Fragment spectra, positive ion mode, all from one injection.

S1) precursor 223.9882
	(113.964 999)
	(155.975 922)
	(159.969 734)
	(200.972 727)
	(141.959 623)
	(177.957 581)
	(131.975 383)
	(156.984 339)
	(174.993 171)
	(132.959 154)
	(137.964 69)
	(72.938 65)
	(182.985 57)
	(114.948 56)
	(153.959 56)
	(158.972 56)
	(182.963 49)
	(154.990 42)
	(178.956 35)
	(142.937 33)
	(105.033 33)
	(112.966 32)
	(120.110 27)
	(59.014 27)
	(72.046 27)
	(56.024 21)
Reads as inorganic or metal-containing ion. Estimated probability 0.80. Elutes at 393 s.

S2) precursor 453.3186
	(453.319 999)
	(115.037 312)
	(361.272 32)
Ion C24H46NaO6+, likely [M+Na]+ of C24H46O6; structure open. Estimated probability 0.71. Elutes at 393 s.
Annotated peaks: 453.319 = precursor | 361.272 = C21H38NaO3+ (C3H8O3 lost) | 115.037 = C3H8NaO3+

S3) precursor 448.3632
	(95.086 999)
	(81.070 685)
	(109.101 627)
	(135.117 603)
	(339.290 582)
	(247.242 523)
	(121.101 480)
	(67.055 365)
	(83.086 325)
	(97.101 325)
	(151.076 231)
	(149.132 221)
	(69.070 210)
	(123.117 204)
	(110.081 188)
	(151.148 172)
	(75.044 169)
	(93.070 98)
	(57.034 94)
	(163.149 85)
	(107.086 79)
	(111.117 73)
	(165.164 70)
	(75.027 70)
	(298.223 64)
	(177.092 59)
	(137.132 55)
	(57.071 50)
Tentatively Diglyceryl monooleate, CCCCCCCCC=CCCCCCCCC(=O)OCC(O)COCC(O)CO or a related isomer (C24H46O6, [M+NH4]+). Likely class: Glycerolipids. Estimated probability 0.51. Elutes at 394 s.
Candidates for C24H46O6 [M+NH4]+, with the chance of each: 0.28 Diglyceryl monooleate, CCCCCCCCC=CCCCCCCCC(=O)OCC(O)COCC(O)CO | 0.09 [2-(2,3-dihydroxypropoxy)-3-hydroxypropyl] octadec-9-enoate, CCCCCCCCC=CCCCCCCCC(=O)OCC(CO)OCC(O)CO | 0.06 CCCCCCCCC=CCCCCCCCC(=O)OC(CO)COCC(O)CO | 0.57 not listed
Annotated peaks: 339.290 = C21H39O3+ | 165.164 = C12H21+ | 163.149 = C12H19+ | 151.148 = C11H19+ | 151.076 = C9H11O2+ | 149.132 = C11H17+ | 137.132 = C10H17+ | 135.117 = C10H15+ | 123.117 = C9H15+ | 121.101 = C9H13+ | 111.117 = C8H15+ | 109.101 = C8H13+ | 107.086 = C8H11+ | 97.101 = C7H13+ | 95.086 = C7H11+ | 93.070 = C7H9+ | 83.086 = C6H11+ | 81.070 = C6H9+ | 75.044 = C3H7O2+ | 69.070 = C5H9+ | 67.055 = C5H7+ | 57.071 = C4H9+ | 57.034 = C3H5O+

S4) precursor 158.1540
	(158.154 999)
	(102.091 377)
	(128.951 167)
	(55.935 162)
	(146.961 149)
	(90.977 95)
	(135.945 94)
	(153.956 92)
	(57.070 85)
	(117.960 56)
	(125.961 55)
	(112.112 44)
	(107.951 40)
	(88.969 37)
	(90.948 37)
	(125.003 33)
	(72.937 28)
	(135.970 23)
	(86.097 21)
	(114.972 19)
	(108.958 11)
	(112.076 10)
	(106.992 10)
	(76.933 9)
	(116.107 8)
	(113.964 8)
Ion C9H20NO+, likely [M+H]+ of C9H19NO; structure open. Elutes at 394 s.

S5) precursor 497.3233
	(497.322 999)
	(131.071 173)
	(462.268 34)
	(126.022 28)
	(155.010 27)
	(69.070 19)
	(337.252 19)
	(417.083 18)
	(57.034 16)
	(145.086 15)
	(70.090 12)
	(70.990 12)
Fragments with one fitting formula: 131.071 C6H11O3+, 69.070 C5H9+, 57.034 C3H5O+. Elutes at 395 s.

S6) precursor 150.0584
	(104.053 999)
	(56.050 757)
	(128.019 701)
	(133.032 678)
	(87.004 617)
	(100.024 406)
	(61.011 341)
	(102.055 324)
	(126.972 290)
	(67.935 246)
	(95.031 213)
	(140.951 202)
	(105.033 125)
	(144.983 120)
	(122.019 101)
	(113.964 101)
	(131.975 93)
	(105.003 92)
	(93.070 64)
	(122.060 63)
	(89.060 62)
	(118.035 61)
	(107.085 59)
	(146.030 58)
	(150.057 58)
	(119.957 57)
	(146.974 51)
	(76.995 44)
Likely Methionine, CSCCC(N)C(=O)O (C5H11NO2S, [M+H]+). Elutes at 396 s.

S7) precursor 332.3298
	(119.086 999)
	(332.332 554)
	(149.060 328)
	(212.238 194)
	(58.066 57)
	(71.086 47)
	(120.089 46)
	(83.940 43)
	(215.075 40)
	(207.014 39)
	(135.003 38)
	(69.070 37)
[M]+ of C23H42N; probably dodecyl-[(4-ethylphenyl)methyl]-dimethylazanium, CCCCCCCCCCCC[N+](C)(C)Cc1ccc(CC)cc1 or a near isomer. Likely class: Benzene and substituted derivatives. Estimated probability 0.74. Elutes at 397 s.
Candidates for C23H42N [M]+, with the chance of each: 0.74 dodecyl-[(4-ethylphenyl)methyl]-dimethylazanium, CCCCCCCCCCCC[N+](C)(C)Cc1ccc(CC)cc1 | 0.26 not listed
Annotated peaks: 332.332 = precursor | 212.238 = C14H30N+ | 119.086 = C9H11+ | 71.086 = C5H11+ | 58.066 = C3H8N+

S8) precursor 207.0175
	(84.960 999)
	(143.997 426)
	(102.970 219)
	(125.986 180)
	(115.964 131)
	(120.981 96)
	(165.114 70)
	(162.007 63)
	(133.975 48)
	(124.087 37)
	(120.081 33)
Reads as inorganic or metal-containing ion. Estimated probability 0.80. Elutes at 397 s.

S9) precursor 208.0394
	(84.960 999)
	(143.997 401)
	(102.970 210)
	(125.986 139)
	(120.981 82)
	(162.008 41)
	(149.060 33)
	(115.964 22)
Reads as calcium adduct ion (CaC7H10N3O2+). Estimated probability 0.80. Elutes at 398 s.

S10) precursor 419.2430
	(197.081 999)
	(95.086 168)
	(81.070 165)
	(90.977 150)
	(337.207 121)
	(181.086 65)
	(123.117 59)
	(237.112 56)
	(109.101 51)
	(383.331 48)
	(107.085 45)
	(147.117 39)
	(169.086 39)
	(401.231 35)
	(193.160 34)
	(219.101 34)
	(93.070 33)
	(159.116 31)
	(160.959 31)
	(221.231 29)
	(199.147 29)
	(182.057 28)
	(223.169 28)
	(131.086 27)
Ion C24H35O6+, likely [M+H]+ of C24H34O6; structure open. Estimated probability 0.70. Elutes at 398 s.
Annotated peaks: 237.112 = C13H17O4+ | 197.081 = C10H13O4+ | 181.086 = C10H13O3+ | 123.117 = C9H15+ | 109.101 = C8H13+ | 107.085 = C8H11+ | 95.086 = C7H11+ | 81.070 = C6H9+

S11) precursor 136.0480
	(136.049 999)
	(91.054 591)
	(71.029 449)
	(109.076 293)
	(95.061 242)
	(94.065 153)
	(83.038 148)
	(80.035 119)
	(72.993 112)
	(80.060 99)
Tentative composition C4H7N3NaO+. Another ion of the same compound would help confirm this. Elutes at 399 s.

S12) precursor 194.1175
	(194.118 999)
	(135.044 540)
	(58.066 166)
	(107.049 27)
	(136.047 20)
[M]+ of C11H16NO2; best candidate, uncertain: (4-carboxyphenyl)methyl-trimethylazanium, C[N+](C)(C)Cc1ccc(C(=O)O)cc1. Estimated probability 0.58. Elutes at 399 s.
Candidates for C11H16NO2 [M]+, with the chance of each: 0.58 (4-carboxyphenyl)methyl-trimethylazanium, C[N+](C)(C)Cc1ccc(C(=O)O)cc1 | 0.06 (3-carboxyphenyl)methyl-trimethylazanium, C[N+](C)(C)Cc1cccc(C(=O)O)c1 | 0.36 not listed
Annotated peaks: 194.118 = precursor | 135.044 = C8H7O2+ (C3H9N lost) | 107.049 = C7H7O+ (C4H9NO lost) | 58.066 = C3H8N+

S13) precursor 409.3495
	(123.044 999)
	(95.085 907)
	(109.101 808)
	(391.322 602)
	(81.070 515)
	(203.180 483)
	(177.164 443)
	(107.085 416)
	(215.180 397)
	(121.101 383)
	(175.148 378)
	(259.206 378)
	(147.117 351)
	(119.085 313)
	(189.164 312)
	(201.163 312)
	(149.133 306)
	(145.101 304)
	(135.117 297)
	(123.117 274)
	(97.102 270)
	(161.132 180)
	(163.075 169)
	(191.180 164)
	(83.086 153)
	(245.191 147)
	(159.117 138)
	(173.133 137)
Fragments with one fitting formula: 173.133 C13H17+, 161.132 C12H17+, 159.117 C12H15+, 149.133 C11H17+, 147.117 C11H15+, 145.101 C11H13+, 135.117 C10H15+, 123.117 C9H15+, 123.044 C7H7O2+, 121.101 C9H13+, 119.085 C9H11+, 109.101 C8H13+, 107.085 C8H11+, 97.102 C7H13+, 95.085 C7H11+, 83.086 C6H11+, 81.070 C6H9+. Elutes at 399 s.

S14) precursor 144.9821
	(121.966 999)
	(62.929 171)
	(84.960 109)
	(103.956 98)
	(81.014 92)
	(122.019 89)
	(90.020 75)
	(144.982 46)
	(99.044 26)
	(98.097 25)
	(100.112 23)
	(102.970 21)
Reads as inorganic or metal-containing ion. Estimated probability 0.80. Elutes at 400 s.

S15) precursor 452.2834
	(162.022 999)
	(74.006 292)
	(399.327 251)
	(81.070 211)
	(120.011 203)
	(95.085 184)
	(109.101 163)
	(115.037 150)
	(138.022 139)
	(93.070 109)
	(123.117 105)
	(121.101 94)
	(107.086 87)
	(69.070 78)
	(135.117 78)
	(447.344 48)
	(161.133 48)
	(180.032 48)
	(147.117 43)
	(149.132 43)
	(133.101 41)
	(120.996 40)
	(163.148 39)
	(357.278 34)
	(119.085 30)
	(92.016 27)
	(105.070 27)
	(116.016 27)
[M+H]+ of C25H41NO4S; best candidate, uncertain: CC(=O)NC(CS(=O)CC=C(C)CCC=C(C)CCC=C(C)CCC=C(C)C)C(=O)O. Estimated probability 0.51. Elutes at 401 s.
Candidates for C25H41NO4S [M+H]+, with the chance of each: 0.51 CC(=O)NC(CS(=O)CC=C(C)CCC=C(C)CCC=C(C)CCC=C(C)C)C(=O)O | 0.49 not listed
Annotated peaks: 180.032 = C5H10NO4S+ | 162.022 = C5H8NO3S+ | 161.133 = C12H17+ | 149.132 = C11H17+ | 147.117 = C11H15+ | 138.022 = C3H8NO3S+ | 135.117 = C10H15+ | 133.101 = C10H13+ | 123.117 = C9H15+ | 121.101 = C9H13+ | 120.011 = C3H6NO2S+ | 109.101 = C8H13+ | 107.086 = C8H11+ | 95.085 = C7H11+ | 93.070 = C7H9+ | 81.070 = C6H9+ | 74.006 = C2H4NS+ | 69.070 = C5H9+

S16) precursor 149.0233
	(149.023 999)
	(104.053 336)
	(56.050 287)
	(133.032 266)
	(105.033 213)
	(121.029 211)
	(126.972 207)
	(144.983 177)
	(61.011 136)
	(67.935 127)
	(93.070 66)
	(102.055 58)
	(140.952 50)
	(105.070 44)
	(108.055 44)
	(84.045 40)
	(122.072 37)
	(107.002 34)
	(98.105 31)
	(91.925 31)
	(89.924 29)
Composition C8H5O3+; not identified further. This scan alone may not settle the call. Elutes at 401 s.

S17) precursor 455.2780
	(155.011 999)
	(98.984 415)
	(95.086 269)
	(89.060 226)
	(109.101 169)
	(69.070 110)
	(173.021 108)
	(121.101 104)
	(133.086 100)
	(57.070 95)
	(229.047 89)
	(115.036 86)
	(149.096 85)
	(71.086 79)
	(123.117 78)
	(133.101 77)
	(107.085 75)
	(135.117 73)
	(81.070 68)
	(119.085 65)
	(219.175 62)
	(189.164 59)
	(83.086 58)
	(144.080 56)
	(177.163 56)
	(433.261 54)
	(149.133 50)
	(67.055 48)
Tentatively the lipid LPG O-15:1 (C21H43O8P, [M+H]+). Estimated probability 0.66. Elutes at 401 s.
Annotated peaks: 229.047 = C6H14O7P+ | 219.175 = C15H23O+ | 189.164 = C14H21+ | 173.021 = C3H10O6P+ | 155.011 = C3H8O5P+ | 149.133 = C11H17+ | 149.096 = C10H13O+ | 135.117 = C10H15+ | 133.101 = C10H13+ | 133.086 = C6H13O3+ | 123.117 = C9H15+ | 121.101 = C9H13+ | 119.085 = C9H11+ | 109.101 = C8H13+ | 107.085 = C8H11+ | 98.984 = H4O4P+ | 95.086 = C7H11+ | 89.060 = C4H9O2+ | 83.086 = C6H11+ | 81.070 = C6H9+ | 71.086 = C5H11+ | 69.070 = C5H9+ | 67.055 = C5H7+ | 57.070 = C4H9+

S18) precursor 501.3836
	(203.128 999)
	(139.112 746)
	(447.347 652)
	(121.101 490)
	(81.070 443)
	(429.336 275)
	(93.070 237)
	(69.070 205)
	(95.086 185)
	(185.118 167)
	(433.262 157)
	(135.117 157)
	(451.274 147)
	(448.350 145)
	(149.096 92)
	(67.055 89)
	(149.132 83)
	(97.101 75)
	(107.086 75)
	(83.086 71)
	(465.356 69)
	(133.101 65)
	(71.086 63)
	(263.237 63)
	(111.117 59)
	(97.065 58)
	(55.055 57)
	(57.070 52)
Fragments with one fitting formula: 149.132 C11H17+, 139.112 C9H15O+, 135.117 C10H15+, 133.101 C10H13+, 121.101 C9H13+, 111.117 C8H15+, 107.086 C8H11+, 97.101 C7H13+, 97.065 C6H9O+, 95.086 C7H11+, 93.070 C7H9+, 83.086 C6H11+, 81.070 C6H9+, 71.086 C5H11+, 69.070 C5H9+, 67.055 C5H7+, 57.070 C4H9+, 55.055 C4H7+. Elutes at 402 s.

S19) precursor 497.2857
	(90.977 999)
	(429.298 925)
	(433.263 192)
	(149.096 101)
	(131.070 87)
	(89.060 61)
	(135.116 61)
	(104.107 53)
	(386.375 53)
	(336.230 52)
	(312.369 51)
Tentative composition C23H46O9P+. This scan alone may not settle the call. Elutes at 403 s.
